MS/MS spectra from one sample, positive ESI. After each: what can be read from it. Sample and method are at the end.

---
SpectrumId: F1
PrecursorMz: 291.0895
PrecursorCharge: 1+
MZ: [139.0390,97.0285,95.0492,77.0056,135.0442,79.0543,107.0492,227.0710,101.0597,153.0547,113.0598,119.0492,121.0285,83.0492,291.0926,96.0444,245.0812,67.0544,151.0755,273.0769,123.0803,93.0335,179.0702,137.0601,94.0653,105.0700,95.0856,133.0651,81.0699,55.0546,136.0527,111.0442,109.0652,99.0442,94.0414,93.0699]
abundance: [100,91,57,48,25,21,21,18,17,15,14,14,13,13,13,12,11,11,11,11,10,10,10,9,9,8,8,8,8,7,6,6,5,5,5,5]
assignment: ["C7H7O3+","C5H5O2+","C6H7O+","C2H5OS+","C8H7O2+","C6H7+","C7H7O+",null,"C5H9O2+","C8H9O3+","C6H9O2+","C8H7O+","C7H5O2+","C5H7O+","precursor",null,null,"C5H7+","C9H11O2+",null,"C8H11O+","C6H5O+","C10H11O3+","C8H9O2+",null,"C8H9+","C7H11+","C9H9O+","C6H9+","C4H7+",null,"C6H7O2+","C7H9O+","C5H7O2+",null,"C7H9+"]
Interpretation: C12H19O6S+; most likely C12H18O6S as [M+H]+. No structure assigned. Estimated probability 0.75. tR 0.7 min.

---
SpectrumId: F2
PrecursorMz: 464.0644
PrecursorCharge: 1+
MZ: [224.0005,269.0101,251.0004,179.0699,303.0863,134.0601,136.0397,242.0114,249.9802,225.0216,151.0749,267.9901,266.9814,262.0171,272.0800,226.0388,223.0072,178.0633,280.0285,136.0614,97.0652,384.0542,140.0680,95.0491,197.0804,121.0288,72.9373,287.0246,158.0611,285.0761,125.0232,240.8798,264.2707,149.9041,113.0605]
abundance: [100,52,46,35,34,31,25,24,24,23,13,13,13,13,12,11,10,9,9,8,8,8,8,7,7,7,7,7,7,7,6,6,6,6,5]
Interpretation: By mass alone: 136.0614 C5H6N5+, 125.0232 C6H5O3+, 97.0652 C6H9O+, 95.0491 C6H7O+. tR 1.1 min.

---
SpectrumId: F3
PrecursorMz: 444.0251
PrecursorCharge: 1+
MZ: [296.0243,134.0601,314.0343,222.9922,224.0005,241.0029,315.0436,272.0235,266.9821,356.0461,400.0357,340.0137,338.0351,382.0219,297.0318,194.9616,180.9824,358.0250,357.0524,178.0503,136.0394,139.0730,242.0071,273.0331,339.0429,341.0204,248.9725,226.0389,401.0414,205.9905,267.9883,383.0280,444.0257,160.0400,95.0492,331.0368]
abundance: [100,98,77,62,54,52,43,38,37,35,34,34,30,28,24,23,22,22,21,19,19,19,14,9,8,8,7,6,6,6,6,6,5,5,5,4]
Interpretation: Precursor loses CO2 to 400.0357, C3H2O3 to 358.0250. Tentative formulas, best first: C18H16Cl2NO8+ 0.49. tR 1.2 min.

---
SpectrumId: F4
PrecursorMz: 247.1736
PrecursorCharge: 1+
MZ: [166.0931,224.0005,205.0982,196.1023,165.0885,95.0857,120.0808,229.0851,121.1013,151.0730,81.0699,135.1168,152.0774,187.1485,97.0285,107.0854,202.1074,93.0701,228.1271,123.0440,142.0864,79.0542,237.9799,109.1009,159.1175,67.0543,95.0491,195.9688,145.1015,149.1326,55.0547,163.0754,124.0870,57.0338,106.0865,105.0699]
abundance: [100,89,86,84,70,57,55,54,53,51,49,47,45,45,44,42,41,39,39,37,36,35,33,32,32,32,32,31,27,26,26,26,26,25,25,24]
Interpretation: By mass alone: 106.0865 C4H12NO2+, 57.0338 C3H5O+, 55.0547 C4H7+. tR 1.3 min.

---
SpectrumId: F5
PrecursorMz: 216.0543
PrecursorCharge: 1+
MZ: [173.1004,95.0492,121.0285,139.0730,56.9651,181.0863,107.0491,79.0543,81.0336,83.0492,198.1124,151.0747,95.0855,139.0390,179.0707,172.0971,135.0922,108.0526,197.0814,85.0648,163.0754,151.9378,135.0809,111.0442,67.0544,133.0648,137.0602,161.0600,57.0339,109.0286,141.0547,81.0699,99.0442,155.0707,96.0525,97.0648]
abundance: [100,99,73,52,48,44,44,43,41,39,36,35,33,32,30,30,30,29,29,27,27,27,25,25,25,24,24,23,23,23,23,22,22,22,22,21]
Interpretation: By mass alone: 155.0707 C8H11O3+, 141.0547 C7H9O3+, 139.0390 C7H7O3+, 137.0602 C8H9O2+, 135.0922 C8H11N2+, 111.0442 C6H7O2+, 109.0286 C6H5O2+, 107.0491 C7H7O+, 99.0442 C5H7O2+, 97.0648 C6H9O+, 95.0492 C6H7O+, 85.0648 C5H9O+, 83.0492 C5H7O+, 81.0699 C6H9+, 81.0336 C5H5O+, 79.0543 C6H7+, 67.0544 C5H7+, 57.0339 C3H5O+. tR 1.9 min.

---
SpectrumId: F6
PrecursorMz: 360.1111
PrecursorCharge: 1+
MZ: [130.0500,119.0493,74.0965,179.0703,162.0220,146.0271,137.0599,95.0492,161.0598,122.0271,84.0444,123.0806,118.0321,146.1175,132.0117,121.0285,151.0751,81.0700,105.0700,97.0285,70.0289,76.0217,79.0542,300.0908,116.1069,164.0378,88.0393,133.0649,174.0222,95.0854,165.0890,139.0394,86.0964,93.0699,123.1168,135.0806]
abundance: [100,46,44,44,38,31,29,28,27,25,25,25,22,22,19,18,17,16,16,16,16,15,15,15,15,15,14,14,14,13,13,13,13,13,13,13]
assignment: ["C5H8NO3+","C8H7O+","C4H12N+","C10H11O3+","C5H8NO3S+","C5H8NO2S+","C8H9O2+","C6H7O+","C10H9O2+","C3H8NO2S+","C4H6NO+","C8H11O+","C4H8NOS+","C7H16NO2+","C4H6NO2S+","C7H5O2+","C9H11O2+","C6H9+","C8H9+","C5H5O2+","C3H4NO+","C2H6NS+","C6H7+","C13H18NO5S+","C6H14NO+","C5H10NO3S+","C3H6NO2+","C9H9O+","C6H8NO3S+","C7H11+",null,"C7H7O3+","C5H12N+","C7H9+","C9H15+","C9H11O+"]
Interpretation: C15H22NO7S+; most likely C15H21NO7S as [M+H]+. No structure assigned. Estimated probability 0.80. tR 2.8 min.

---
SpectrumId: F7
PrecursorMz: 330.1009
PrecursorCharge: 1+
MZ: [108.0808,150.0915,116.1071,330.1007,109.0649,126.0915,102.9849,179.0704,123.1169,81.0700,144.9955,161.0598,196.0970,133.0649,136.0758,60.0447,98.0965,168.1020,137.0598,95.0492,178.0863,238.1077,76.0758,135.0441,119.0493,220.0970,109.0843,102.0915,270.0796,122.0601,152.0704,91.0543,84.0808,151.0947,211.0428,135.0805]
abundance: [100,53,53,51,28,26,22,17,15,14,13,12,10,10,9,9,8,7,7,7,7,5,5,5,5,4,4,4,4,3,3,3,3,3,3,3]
assignment: ["C7H10N+","C9H12NO+","C6H14NO+","precursor","C7H9O+","C7H12NO+","C3H3O2S+","C10H11O3+","C9H15+","C6H9+","C5H5O3S+","C10H9O2+","C10H14NO3+","C9H9O+","C8H10NO+","C2H6NO+","C6H12N+","C9H14NO2+","C8H9O2+","C6H7O+","C10H12NO2+","C12H16NO4+","C3H10NO+","C8H7O2+","C8H7O+","C12H14NO3+",null,"C5H12NO+",null,null,null,null,null,null,null,null]
Interpretation: Ion formula probably C14H20NO6S+. Another ion of the same compound would help confirm this. Estimated probability 0.83. tR 2.9 min.

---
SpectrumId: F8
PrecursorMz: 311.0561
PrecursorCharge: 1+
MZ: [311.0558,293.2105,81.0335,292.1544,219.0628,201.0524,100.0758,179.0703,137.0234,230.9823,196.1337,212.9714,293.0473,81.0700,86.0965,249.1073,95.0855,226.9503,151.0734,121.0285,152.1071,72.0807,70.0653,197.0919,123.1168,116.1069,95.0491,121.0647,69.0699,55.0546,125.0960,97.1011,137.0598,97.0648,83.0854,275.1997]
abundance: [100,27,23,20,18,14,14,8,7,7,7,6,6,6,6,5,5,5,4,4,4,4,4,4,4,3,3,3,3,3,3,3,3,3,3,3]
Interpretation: By mass alone: 116.1069 C6H14NO+, 100.0758 C5H10NO+, 97.1011 C7H13+, 97.0648 C6H9O+, 95.0855 C7H11+, 95.0491 C6H7O+, 86.0965 C5H12N+, 83.0854 C6H11+, 81.0700 C6H9+, 81.0335 C5H5O+, 72.0807 C4H10N+, 70.0653 C4H8N+, 69.0699 C5H9+, 55.0546 C4H7+. Commonly read as 86.0965 (leucine or isoleucine immonium), though other structures fit. tR 3.0 min.

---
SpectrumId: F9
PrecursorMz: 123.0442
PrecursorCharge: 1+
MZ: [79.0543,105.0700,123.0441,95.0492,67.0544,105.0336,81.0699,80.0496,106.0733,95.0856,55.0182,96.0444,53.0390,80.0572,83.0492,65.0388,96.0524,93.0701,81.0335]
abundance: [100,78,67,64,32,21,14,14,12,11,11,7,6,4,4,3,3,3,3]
assignment: ["C6H7+",null,"precursor","C6H7O+","C5H7+","C7H5O+",null,null,null,null,"C3H3O+",null,"C4H5+",null,null,null,null,null,null]
Interpretation: Ion formula probably C7H7O2+. Estimated probability 0.77. tR 3.3 min.

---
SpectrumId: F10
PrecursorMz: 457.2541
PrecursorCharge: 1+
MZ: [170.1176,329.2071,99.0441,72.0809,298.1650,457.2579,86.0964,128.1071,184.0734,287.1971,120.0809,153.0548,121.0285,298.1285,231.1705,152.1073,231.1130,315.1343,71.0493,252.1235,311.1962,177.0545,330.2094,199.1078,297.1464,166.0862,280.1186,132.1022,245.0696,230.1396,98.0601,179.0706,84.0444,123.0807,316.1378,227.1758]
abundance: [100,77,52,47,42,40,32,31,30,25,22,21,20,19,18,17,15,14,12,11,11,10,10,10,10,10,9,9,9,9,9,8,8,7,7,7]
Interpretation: Precursor loses C6H10O4 to 311.1962. Tentative formulas, best first: C22H37N2O8+ 0.64. Under C22H37N2O8+: fragments: 329.2071 C16H29N2O5+, 311.1962 C16H27N2O4+, 298.1650 C15H24NO5+, 298.1285 C14H20NO6+, 287.1971 C14H27N2O4+, 280.1186 C14H18NO5+, 252.1235 C13H18NO4+, 231.1705 C11H23N2O3+, 231.1130 C13H15N2O2+, 230.1396 C11H20NO4+, 227.1758 C12H23N2O2+, 199.1078 C9H15N2O3+, 179.0706 C10H11O3+, 177.0545 C10H9O3+, 170.1176 C9H16NO2+, 166.0862 C9H12NO2+, 153.0548 C8H9O3+, 152.1073 C9H14NO+, 132.1022 C6H14NO2+, 128.1071 C7H14NO+, 123.0807 C8H11O+, 121.0285 C7H5O2+, 120.0809 C8H10N+, 99.0441 C5H7O2+, 98.0601 C5H8NO+, 86.0964 C5H12N+, 84.0444 C4H6NO+, 72.0809 C4H10N+, 71.0493 C4H7O+. tR 3.4 min.

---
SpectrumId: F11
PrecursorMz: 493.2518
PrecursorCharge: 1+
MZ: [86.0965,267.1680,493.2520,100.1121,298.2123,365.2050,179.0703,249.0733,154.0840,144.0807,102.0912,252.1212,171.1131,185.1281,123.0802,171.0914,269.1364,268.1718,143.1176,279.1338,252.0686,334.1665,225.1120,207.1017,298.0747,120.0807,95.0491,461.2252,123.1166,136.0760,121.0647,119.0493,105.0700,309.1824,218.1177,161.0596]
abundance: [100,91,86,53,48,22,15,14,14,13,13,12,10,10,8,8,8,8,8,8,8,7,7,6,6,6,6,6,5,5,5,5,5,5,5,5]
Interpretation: By mass alone: 171.1131 C8H15N2O2+, 171.0914 C11H11N2+, 144.0807 C10H10N+, 143.1176 C7H15N2O+, 136.0760 C8H10NO+, 123.1166 C9H15+, 123.0802 C8H11O+, 120.0807 C8H10N+, 102.0912 C5H12NO+, 100.1121 C6H14N+, 95.0491 C6H7O+, 86.0965 C5H12N+. Commonly read as 86.0965 (leucine or isoleucine immonium), though other structures fit. tR 3.7 min.

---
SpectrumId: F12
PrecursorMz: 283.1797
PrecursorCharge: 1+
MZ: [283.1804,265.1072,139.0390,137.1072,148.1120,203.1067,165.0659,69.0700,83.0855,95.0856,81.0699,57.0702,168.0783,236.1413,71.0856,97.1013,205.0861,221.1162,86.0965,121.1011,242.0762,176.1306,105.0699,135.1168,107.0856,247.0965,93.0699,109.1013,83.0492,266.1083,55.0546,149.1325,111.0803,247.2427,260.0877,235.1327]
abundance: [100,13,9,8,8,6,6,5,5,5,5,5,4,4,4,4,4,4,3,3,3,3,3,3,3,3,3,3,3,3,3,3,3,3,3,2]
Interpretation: By mass alone: 149.1325 C11H17+, 148.1120 C10H14N+, 137.1072 C8H13N2+, 135.1168 C10H15+, 111.0803 C7H11O+, 109.1013 C8H13+, 107.0856 C8H11+, 105.0699 C8H9+, 97.1013 C7H13+, 95.0856 C7H11+, 93.0699 C7H9+, 86.0965 C5H12N+, 83.0855 C6H11+, 83.0492 C5H7O+, 81.0699 C6H9+, 71.0856 C5H11+, 69.0700 C5H9+, 57.0702 C4H9+, 55.0546 C4H7+. Commonly read as 86.0965 (leucine or isoleucine immonium), though other structures fit. tR 3.7 min.

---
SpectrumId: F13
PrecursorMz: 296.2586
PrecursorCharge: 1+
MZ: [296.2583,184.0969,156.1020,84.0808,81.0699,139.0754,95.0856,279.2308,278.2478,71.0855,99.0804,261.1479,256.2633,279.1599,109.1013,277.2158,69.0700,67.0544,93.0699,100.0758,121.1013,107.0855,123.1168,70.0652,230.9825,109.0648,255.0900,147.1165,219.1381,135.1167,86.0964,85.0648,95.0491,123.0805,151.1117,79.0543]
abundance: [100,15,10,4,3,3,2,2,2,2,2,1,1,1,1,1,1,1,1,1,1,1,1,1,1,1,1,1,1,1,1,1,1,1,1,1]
assignment: ["precursor",null,"C8H14NO2+",null,"C6H9+","C8H11O2+","C7H11+",null,"C18H32NO+","C5H11+","C6H11O+",null,null,null,"C8H13+",null,"C5H9+","C5H7+","C7H9+",null,null,"C8H11+","C9H15+",null,null,"C7H9O+",null,"C11H15+",null,"C10H15+",null,"C5H9O+","C6H7O+","C8H11O+","C10H15O+","C6H7+"]
Interpretation: The ion is C18H34NO2+. Estimated probability 1.00. tR 3.7 min.

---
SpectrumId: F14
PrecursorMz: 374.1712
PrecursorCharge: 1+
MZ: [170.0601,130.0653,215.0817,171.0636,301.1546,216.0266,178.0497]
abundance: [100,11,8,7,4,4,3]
assignment: ["C11H8NO+","C9H8N+","C12H11N2O2+",null,"C17H21N2O3+",null,null]
Interpretation: Ion formula probably C19H24N3O5+. This scan alone may not settle the call. Estimated probability 0.75. tR 3.9 min.

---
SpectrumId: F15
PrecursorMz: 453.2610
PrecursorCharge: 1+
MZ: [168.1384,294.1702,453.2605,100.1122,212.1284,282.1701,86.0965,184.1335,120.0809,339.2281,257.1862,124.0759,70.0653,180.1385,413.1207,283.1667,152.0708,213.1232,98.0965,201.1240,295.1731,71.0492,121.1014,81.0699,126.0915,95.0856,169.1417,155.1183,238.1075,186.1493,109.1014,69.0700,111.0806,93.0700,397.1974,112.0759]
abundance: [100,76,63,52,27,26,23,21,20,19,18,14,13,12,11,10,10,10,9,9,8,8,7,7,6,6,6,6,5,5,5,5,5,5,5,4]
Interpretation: By mass alone: 168.1384 C10H18NO+, 155.1183 C8H15N2O+, 152.0708 C8H10NO2+, 126.0915 C7H12NO+, 124.0759 C7H10NO+, 120.0809 C8H10N+, 109.1014 C8H13+, 100.1122 C6H14N+, 98.0965 C6H12N+, 95.0856 C7H11+, 86.0965 C5H12N+, 81.0699 C6H9+, 71.0492 C4H7O+, 70.0653 C4H8N+, 69.0700 C5H9+. Commonly read as 120.0809 (phenylalanine immonium), 86.0965 (leucine or isoleucine immonium), though other structures fit. Tentative formulas, best first: C23H37N2O7+ 0.25. tR 4.7 min.

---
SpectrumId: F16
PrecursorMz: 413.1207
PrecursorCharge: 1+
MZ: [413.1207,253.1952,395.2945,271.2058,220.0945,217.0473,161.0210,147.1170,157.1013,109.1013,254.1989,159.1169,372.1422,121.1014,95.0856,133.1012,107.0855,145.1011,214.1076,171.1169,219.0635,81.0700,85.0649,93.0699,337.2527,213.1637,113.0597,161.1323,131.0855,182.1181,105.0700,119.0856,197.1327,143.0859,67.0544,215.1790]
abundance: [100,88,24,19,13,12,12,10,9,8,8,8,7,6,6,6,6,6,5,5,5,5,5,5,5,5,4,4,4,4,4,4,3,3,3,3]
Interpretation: C20H22NaO8+; most likely C20H22O8 as [M+Na]+. No structure assigned. tR 4.7 min.

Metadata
Source: Alternaria
Instrument: Q Exactive
Sample: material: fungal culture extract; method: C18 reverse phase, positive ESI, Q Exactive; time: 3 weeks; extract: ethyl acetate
Project: Chemical and Genetic Fungal Diversity
MassIVE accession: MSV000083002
